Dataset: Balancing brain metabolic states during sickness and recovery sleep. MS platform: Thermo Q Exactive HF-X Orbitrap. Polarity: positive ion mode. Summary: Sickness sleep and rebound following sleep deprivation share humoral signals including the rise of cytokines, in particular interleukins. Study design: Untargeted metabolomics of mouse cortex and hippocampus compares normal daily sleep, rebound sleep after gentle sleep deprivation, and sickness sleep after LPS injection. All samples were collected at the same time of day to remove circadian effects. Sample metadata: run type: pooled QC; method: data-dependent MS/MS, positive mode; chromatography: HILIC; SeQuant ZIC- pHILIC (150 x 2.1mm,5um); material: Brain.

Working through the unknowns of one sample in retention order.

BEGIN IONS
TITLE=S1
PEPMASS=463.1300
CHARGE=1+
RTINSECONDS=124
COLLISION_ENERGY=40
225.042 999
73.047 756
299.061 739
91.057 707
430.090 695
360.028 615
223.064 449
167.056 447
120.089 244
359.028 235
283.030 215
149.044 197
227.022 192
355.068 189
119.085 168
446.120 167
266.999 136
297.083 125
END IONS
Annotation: Small ions: 167.056 C6H7N4O2+, 149.044 C5H9O5+, 119.085 C9H11+.

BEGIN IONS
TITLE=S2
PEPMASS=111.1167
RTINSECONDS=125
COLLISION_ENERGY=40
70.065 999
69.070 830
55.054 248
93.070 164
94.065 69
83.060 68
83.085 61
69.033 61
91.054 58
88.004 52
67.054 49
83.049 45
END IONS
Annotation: Losses from the precursor: C3H6 to 69.070. Small ions: 83.085 C6H11+, 69.070 C5H9+, 55.054 C4H7+. The spectrum may be mixed.

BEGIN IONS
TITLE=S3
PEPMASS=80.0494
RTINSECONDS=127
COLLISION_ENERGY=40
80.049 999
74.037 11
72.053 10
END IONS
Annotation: Composition C5H6N+; not identified further. May be an in-source fragment.

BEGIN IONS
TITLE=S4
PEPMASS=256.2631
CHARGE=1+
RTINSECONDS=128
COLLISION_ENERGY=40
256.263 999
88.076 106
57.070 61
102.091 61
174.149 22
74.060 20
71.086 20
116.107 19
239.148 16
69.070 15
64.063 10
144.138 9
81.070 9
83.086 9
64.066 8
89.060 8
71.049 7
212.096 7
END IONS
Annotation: Likely Palmitamide, CCCCCCCCCCCCCCCC(N)=O or a close isomer (C16H33NO, [M+H]+). Class: Fatty Acyls.
Chance of each structure for C16H33NO [M+H]+: 0.86 Palmitamide, CCCCCCCCCCCCCCCC(N)=O; 0.14 something else

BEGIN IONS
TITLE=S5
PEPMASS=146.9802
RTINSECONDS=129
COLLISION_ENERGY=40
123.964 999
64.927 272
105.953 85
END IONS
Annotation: Reads as magnesium adduct ion (MgC2H4N2O2Cl+).

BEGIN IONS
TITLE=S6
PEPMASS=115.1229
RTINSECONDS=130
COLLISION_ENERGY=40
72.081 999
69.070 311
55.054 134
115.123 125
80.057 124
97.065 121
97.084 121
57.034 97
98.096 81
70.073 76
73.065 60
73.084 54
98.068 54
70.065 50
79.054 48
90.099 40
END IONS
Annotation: Peaks explained: 98.096 C6H12N+, 72.081 C4H10N+, 70.065 C4H8N+, 69.070 C5H9+, 55.054 C4H7+. Likely formula C6H14N2 ([M+H]+, ion C6H15N2+). The spectrum may be mixed.

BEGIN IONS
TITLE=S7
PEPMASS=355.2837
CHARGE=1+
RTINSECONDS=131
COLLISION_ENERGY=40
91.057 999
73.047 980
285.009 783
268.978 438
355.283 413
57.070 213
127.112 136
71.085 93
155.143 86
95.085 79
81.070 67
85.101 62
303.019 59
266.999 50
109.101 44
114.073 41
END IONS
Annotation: Likely siloxane background ion. The spectrum may be mixed.

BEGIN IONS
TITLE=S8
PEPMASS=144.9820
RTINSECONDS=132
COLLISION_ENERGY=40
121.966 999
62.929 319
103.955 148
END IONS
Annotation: Likely inorganic or metal-containing ion.

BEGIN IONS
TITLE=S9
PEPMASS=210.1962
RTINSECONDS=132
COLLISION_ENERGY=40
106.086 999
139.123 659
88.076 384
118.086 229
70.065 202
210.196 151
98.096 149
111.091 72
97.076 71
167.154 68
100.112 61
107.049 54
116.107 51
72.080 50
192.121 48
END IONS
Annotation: Ion formula probably C12H24N3+. The call may need more than this one scan.

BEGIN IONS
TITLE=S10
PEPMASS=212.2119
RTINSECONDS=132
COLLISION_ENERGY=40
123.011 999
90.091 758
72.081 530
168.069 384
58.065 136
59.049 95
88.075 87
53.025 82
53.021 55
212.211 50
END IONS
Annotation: Small ions: 72.081 C4H10N+, 58.065 C3H8N+. The spectrum may be mixed.

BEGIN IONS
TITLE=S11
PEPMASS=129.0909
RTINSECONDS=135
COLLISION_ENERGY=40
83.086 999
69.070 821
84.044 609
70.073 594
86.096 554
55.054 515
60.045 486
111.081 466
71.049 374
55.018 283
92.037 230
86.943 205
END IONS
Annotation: Losses from the precursor: H2O to 111.081, CH2O2 to 83.086, C2H4O2 to 69.070. Small ions: 84.044 C4H6NO+, 83.086 C6H11+, 69.070 C5H9+. The spectrum may be mixed.

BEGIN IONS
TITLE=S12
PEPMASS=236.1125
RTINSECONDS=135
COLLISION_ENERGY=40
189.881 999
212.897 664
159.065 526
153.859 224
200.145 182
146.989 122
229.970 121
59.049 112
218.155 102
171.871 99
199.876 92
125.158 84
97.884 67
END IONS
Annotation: Peaks explained: 159.065 C7H11O4+, 59.049 C3H7O+. Composition C9H18NO6+; not identified further. Much of the strong signal is not assigned to this ion.

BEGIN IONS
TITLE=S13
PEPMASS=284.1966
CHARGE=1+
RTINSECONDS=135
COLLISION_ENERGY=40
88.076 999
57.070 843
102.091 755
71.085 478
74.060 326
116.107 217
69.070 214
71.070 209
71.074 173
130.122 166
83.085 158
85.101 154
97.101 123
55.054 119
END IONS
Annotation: Ion formula probably C14H26N3O3+. The call may need more than this one scan. The spectrum may be mixed.

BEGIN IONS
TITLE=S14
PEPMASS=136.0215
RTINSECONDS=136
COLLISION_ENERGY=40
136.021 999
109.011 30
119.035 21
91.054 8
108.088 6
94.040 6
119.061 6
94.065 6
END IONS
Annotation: Losses from the precursor: HCN to 109.011. Ion formula probably C7H6NS+. The spectrum may be mixed.

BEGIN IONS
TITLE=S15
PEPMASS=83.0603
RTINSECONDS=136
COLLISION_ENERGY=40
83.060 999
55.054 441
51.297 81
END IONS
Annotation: Composition C4H7N2+; not identified further. A better scan would help confirm this.

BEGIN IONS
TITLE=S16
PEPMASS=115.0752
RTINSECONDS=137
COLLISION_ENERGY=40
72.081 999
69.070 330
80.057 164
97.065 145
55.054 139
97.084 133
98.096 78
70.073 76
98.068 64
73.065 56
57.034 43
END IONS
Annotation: Losses from the precursor: CH2O2 to 69.070. Likely formula C6H10O2 ([M+H]+, ion C6H11O2+). The spectrum may be mixed.

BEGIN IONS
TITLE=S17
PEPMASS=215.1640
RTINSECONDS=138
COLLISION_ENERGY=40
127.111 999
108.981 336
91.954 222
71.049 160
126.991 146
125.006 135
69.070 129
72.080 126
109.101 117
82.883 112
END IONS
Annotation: Ion formula probably C12H23O3+. The call may need more than this one scan.

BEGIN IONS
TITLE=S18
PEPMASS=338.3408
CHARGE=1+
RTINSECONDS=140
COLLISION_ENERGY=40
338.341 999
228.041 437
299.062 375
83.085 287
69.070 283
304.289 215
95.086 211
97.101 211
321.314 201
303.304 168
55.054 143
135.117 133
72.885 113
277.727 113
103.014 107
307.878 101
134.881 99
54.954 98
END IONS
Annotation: Losses from the precursor: NH3 to 321.314, H2O + NH3 to 303.304. Composition C22H44NO+; not identified further. A better scan would help confirm this.

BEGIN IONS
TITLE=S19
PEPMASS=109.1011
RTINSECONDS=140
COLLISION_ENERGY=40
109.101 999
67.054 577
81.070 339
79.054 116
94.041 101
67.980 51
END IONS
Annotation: Losses from the precursor: C2H4 to 81.070, C3H6 to 67.054. Fragment formulas: 81.070 C6H9+, 79.054 C6H7+, 67.054 C5H7+. Ion formula probably C8H13+. May be an in-source fragment.

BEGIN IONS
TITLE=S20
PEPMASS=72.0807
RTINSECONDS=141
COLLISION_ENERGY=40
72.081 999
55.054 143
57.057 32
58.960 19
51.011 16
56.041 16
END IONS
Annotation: Losses from the precursor: NH3 to 55.054. Composition C4H10N+; not identified further.

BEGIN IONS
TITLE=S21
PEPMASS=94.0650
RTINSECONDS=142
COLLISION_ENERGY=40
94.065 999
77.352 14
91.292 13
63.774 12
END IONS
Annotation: Ion formula probably C6H8N+. This ion alone may not settle the call.

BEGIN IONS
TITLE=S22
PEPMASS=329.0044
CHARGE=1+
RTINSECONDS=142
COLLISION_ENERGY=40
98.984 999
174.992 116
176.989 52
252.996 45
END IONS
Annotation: Ion formula probably C9H19Cl3O4P+. What was isolated is the M+2 isotope of that ion. The spectrum may be mixed.

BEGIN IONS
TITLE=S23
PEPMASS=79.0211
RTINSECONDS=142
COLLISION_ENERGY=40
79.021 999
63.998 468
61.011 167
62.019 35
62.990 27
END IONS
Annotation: Losses from the precursor: H2O to 61.011. Likely Dimethyl sulfoxide, C[S+](C)[O-] or a close isomer (C2H6OS, [M+H]+).
Chance of each structure for C2H6OS [M+H]+: 0.45 Dimethyl sulfoxide, C[S+](C)[O-]; 0.55 something else

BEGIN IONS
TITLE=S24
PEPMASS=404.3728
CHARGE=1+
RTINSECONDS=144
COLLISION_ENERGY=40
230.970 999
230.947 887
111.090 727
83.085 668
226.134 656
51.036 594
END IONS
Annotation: Ion formula probably C23H50NO4+. A better scan would help confirm this. Much of the strong signal is not assigned to this ion.

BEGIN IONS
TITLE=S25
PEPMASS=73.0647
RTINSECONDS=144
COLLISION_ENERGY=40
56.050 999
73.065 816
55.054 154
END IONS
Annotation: Losses from the precursor: H2O to 55.054. Likely formula C4H8O ([M+H]+, ion C4H9O+).
